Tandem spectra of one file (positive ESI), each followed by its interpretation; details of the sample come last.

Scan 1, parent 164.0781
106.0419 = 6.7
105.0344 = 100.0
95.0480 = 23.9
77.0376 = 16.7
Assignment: Composition C10H11O2+; not identified further. The selected precursor is its M+1 isotope peak. (p = 0.96). Eluted at 4.5 min.

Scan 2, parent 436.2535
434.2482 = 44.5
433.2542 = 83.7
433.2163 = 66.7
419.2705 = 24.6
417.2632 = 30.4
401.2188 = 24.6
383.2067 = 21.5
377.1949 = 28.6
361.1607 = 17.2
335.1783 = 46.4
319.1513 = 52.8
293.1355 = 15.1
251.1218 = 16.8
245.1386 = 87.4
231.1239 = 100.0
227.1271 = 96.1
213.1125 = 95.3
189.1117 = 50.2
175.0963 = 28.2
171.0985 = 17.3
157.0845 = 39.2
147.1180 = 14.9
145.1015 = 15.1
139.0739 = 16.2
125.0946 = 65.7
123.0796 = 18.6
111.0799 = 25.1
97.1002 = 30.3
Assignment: Tentative composition C20H38NO9+. Eluted at 4.6 min.
Peak formulas, by exact mass: 401.2188 C20H33O8+ (loss of H2O + NH3) | 383.2067 C20H31O7+ (loss of 2 H2O + NH3) | 319.1513 C18H23O5+ | 245.1386 C12H21O5+ | 231.1239 C11H19O5+ | 227.1271 C12H19O4+ | 213.1125 C11H17O4+ | 189.1117 C9H17O4+ | 175.0963 C8H15O4+ | 157.0845 C8H13O3+ | 147.1180 C11H15+ | 145.1015 C11H13+ | 139.0739 C8H11O2+ | 125.0946 C8H13O+ | 123.0796 C8H11O+ | 111.0799 C7H11O+ | 97.1002 C7H13+

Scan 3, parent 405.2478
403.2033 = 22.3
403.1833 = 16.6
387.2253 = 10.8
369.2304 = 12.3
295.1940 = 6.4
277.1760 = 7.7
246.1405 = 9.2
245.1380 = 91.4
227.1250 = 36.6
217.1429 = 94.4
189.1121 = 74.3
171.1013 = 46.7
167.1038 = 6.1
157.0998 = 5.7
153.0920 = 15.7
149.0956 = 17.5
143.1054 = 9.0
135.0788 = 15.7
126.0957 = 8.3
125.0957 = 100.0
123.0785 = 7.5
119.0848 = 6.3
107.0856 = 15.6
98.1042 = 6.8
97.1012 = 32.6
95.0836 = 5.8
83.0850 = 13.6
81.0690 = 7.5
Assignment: Tentative composition C20H37O8+. Eluted at 4.7 min.
Peak formulas, by exact mass: 369.2304 C20H33O6+ (loss of 2 H2O) | 295.1940 C17H27O4+ | 245.1380 C12H21O5+ | 217.1429 C11H21O4+ | 189.1121 C9H17O4+ | 171.1013 C9H15O3+ | 157.0998 C12H13+ | 153.0920 C9H13O2+ | 149.0956 C10H13O+ | 143.1054 C8H15O2+ | 135.0788 C9H11O+ | 125.0957 C8H13O+ | 119.0848 C9H11+ | 107.0856 C8H11+ | 97.1012 C7H13+ | 83.0850 C6H11+ | 81.0690 C6H9+

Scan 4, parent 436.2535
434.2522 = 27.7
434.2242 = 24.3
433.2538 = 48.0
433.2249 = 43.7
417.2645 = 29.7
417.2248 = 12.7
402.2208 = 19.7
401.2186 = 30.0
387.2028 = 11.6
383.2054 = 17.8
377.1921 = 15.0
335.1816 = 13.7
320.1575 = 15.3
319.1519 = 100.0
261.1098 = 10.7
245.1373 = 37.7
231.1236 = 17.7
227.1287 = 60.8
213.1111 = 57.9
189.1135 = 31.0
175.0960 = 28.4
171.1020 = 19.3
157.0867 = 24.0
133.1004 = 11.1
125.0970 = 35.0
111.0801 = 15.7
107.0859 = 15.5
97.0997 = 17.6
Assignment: Tentative composition C20H38NO9+. Eluted at 4.7 min.
Peak formulas, by exact mass: 401.2186 C20H33O8+ (loss of H2O + NH3) | 387.2028 C19H31O8+ (loss of CH7NO) | 383.2054 C20H31O7+ (loss of 2 H2O + NH3) | 319.1519 C18H23O5+ | 245.1373 C12H21O5+ | 231.1236 C11H19O5+ | 227.1287 C12H19O4+ | 213.1111 C11H17O4+ | 189.1135 C9H17O4+ | 175.0960 C8H15O4+ | 171.1020 C9H15O3+ | 157.0867 C8H13O3+ | 133.1004 C10H13+ | 125.0970 C8H13O+ | 111.0801 C7H11O+ | 107.0859 C8H11+ | 97.0997 C7H13+

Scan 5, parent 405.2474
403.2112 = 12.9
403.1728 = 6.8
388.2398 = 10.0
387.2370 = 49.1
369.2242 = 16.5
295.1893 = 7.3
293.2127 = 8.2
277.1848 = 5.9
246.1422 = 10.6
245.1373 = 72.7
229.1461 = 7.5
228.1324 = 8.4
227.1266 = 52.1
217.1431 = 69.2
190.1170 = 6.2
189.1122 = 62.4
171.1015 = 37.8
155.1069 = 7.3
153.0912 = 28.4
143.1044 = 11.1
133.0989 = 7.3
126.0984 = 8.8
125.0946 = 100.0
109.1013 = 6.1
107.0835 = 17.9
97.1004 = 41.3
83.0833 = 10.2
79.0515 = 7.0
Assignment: Tentative composition C20H37O8+. Eluted at 4.7 min.
Peak formulas, by exact mass: 387.2370 C20H35O7+ (loss of H2O) | 369.2242 C20H33O6+ (loss of 2 H2O) | 295.1893 C17H27O4+ | 293.2127 C18H29O3+ | 245.1373 C12H21O5+ | 229.1461 C12H21O4+ | 227.1266 C12H19O4+ | 217.1431 C11H21O4+ | 189.1122 C9H17O4+ | 171.1015 C9H15O3+ | 155.1069 C9H15O2+ | 153.0912 C9H13O2+ | 125.0946 C8H13O+ | 109.1013 C8H13+ | 97.1004 C7H13+

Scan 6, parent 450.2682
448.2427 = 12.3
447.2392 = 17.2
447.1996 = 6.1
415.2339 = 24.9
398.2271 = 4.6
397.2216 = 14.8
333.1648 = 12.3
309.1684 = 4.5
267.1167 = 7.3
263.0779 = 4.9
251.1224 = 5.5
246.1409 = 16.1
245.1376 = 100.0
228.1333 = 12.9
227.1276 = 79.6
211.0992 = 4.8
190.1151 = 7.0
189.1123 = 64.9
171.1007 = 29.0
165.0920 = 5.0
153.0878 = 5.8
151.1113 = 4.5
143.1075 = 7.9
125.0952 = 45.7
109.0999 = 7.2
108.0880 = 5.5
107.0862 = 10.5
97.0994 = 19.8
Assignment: Tentative composition C21H40NO9+. Eluted at 4.8 min.
Peak formulas, by exact mass: 415.2339 C21H35O8+ (loss of H2O + NH3) | 397.2216 C21H33O7+ (loss of 2 H2O + NH3) | 263.0779 C10H15O8+ | 245.1376 C12H21O5+ | 227.1276 C12H19O4+ | 189.1123 C9H17O4+ | 171.1007 C9H15O3+ | 165.0920 C10H13O2+ | 151.1113 C10H15O+ | 143.1075 C8H15O2+ | 125.0952 C8H13O+ | 109.0999 C8H13+ | 107.0862 C8H11+

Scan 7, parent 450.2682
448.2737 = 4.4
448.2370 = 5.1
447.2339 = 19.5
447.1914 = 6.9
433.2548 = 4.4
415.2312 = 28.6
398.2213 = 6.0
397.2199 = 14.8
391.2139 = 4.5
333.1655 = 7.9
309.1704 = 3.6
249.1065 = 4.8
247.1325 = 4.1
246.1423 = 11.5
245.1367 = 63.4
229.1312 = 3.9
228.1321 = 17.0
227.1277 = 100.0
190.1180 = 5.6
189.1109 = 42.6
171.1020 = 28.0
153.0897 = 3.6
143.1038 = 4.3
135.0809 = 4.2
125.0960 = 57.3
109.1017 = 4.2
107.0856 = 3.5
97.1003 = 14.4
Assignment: Tentative composition C21H40NO9+. Eluted at 4.9 min.
Peak formulas, by exact mass: 415.2312 C21H35O8+ (loss of H2O + NH3) | 397.2199 C21H33O7+ (loss of 2 H2O + NH3) | 247.1325 C15H19O3+ | 245.1367 C12H21O5+ | 227.1277 C12H19O4+ | 189.1109 C9H17O4+ | 171.1020 C9H15O3+ | 135.0809 C9H11O+ | 125.0960 C8H13O+ | 109.1017 C8H13+ | 97.1003 C7H13+

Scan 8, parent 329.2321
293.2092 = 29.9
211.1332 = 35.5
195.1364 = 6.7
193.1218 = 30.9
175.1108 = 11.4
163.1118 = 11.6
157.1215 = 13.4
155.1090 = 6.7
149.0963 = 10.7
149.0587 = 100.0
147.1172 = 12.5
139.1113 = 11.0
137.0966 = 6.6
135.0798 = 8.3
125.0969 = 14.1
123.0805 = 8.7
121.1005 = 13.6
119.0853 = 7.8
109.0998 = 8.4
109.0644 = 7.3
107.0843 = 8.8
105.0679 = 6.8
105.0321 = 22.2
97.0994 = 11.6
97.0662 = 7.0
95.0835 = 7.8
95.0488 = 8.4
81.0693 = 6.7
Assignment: A weak lead: FA 18:2;O3, C18H32O5, [M+H]+. (p = 0.57). Eluted at 5.0 min.
Peak formulas, by exact mass: 293.2092 C18H29O3+ (loss of 2 H2O) | 211.1332 C12H19O3+ | 195.1364 C12H19O2+ | 175.1108 C12H15O+ | 163.1118 C11H15O+ | 157.1215 C9H17O2+ | 149.0963 C10H13O+ | 149.0587 C9H9O2+ | 147.1172 C11H15+ | 139.1113 C9H15O+ | 137.0966 C9H13O+ | 135.0798 C9H11O+ | 125.0969 C8H13O+ | 123.0805 C8H11O+ | 121.1005 C9H13+ | 119.0853 C9H11+ | 109.0998 C8H13+ | 109.0644 C7H9O+ | 107.0843 C8H11+ | 105.0321 C7H5O+ | 97.0662 C6H9O+ | 95.0488 C6H7O+ | 81.0693 C6H9+

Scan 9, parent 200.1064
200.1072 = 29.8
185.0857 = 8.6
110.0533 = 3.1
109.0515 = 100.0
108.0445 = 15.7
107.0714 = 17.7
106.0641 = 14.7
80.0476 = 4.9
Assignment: [M+H]+ of C13H13NO; a weak lead is 3-(4-methylanilino)phenol, Cc1ccc(Nc2cccc(O)c2)cc1 or something close to it. Class: Benzene and substituted derivatives. (p = 0.51). Eluted at 5.1 min.
Peak formulas, by exact mass: 200.1072 C13H14NO+ (precursor) | 108.0445 C6H6NO+ (loss of C7H8) | 106.0641 C7H8N+ (loss of C6H6O)

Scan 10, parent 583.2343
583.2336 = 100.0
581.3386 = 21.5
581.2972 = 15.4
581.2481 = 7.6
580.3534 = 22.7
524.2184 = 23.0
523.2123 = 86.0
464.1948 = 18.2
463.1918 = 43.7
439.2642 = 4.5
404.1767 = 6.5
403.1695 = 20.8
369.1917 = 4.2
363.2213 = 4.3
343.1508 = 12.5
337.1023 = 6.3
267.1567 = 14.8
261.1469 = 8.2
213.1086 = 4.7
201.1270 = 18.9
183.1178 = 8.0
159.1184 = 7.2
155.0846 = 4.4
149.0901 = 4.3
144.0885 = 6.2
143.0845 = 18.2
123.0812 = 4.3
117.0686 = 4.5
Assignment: Tentative composition C26H40NaO13+. (p = 0.58). Eluted at 5.1 min.
Peak formulas, by exact mass: 583.2336 C26H40NaO13+ (precursor) | 523.2123 C24H36NaO11+ (loss of C2H4O2) | 403.1695 C20H28NaO7+ | 363.2213 C21H31O5+ | 343.1508 C18H24NaO5+ | 337.1023 C9H21O13+ | 213.1086 C9H18NaO4+ | 183.1178 C14H15+ | 159.1184 C12H15+ | 123.0812 C8H11O+

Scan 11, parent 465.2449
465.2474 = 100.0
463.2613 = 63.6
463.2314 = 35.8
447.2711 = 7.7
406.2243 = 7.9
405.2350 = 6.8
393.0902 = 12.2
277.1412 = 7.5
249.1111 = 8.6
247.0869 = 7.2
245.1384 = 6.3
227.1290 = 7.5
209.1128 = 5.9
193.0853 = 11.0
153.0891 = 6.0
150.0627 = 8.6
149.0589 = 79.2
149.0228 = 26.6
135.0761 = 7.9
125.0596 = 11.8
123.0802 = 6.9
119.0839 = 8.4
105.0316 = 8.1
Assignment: Tentative composition C23H38NaO8+. (p = 0.51). Eluted at 5.2 min.
Peak formulas, by exact mass: 465.2474 C23H38NaO8+ (precursor) | 227.1290 C12H19O4+ | 209.1128 C10H18NaO3+ | 153.0891 C7H14NaO2+ | 125.0596 C7H9O2+ | 105.0316 C5H6NaO+

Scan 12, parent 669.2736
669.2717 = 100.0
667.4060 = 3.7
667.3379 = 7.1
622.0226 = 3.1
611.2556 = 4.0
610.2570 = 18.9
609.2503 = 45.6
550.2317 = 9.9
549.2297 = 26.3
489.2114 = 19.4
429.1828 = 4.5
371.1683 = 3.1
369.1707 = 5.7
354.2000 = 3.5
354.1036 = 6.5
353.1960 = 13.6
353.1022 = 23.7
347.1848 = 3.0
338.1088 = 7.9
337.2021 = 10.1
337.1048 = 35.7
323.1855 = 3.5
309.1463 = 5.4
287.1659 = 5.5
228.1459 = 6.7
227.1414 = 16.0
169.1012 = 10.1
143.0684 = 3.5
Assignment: Tentative composition C30H46NaO15+. (p = 0.69). Eluted at 5.3 min.
Peak formulas, by exact mass: 669.2717 C30H46NaO15+ (precursor) | 609.2503 C28H42NaO13+ (loss of C2H4O2) | 489.2114 C24H34NaO9+ | 369.1707 C20H26NaO5+ | 287.1659 C18H23O3+ | 169.1012 C13H13+ | 143.0684 C5H12NaO3+

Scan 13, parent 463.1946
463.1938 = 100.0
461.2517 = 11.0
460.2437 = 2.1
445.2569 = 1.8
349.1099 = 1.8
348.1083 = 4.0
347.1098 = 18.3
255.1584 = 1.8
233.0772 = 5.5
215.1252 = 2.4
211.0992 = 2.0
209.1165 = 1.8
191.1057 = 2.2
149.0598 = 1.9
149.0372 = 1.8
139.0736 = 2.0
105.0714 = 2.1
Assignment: C22H32NaO9+; most likely C22H32O9 as [M+Na]+. No structure assigned. A better scan would help confirm this. (p = 0.81). Eluted at 5.4 min.
Peak formulas, by exact mass: 463.1938 C22H32NaO9+ (precursor) | 347.1098 C16H20NaO7+ | 233.0772 C11H14NaO4+ | 215.1252 C9H20NaO4+ | 211.0992 C11H15O4+ | 149.0598 C9H9O2+ | 139.0736 C6H12NaO2+ | 105.0714 C8H9+

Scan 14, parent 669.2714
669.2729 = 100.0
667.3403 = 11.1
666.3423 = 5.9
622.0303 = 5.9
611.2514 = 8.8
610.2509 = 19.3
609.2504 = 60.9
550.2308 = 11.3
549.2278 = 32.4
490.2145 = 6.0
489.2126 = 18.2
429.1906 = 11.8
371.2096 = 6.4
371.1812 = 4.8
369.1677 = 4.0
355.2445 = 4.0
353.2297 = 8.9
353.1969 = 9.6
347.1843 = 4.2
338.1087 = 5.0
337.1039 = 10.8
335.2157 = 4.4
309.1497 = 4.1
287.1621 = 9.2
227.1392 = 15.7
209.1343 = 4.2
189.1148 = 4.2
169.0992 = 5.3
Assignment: Tentative composition C30H46NaO15+. (p = 0.69). Eluted at 5.4 min.
Peak formulas, by exact mass: 669.2729 C30H46NaO15+ (precursor) | 609.2504 C28H42NaO13+ (loss of C2H4O2) | 489.2126 C24H34NaO9+ | 429.1906 C22H30NaO7+ | 371.2096 C19H31O7+ | 371.1812 C20H28NaO5+ | 369.1677 C20H26NaO5+ | 227.1392 C14H20NaO+ | 209.1343 C16H17+

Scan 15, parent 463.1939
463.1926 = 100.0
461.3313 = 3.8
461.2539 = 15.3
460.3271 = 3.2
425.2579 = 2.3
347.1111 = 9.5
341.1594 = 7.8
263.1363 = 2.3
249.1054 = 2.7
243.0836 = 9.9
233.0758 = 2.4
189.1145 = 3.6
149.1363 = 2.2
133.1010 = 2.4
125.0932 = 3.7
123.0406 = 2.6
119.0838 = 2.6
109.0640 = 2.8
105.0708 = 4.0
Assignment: Tentative composition C22H32NaO9+. A better scan would help confirm this. (p = 0.79). Eluted at 5.4 min.
Peak formulas, by exact mass: 463.1926 C22H32NaO9+ (precursor) | 347.1111 C16H20NaO7+ | 189.1145 C9H17O4+ | 133.1010 C10H13+ | 125.0932 C6H14NaO+ | 123.0406 C5H8NaO2+ | 105.0708 C8H9+

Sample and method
Species: Homo sapiens
MS platform: maXis
Preparation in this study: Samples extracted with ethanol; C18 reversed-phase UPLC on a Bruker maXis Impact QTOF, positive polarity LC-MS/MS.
Clinical group: healthy late preterm infant
Method: C18 RP-UPLC maXis Impact positive mode
Material: skin swab
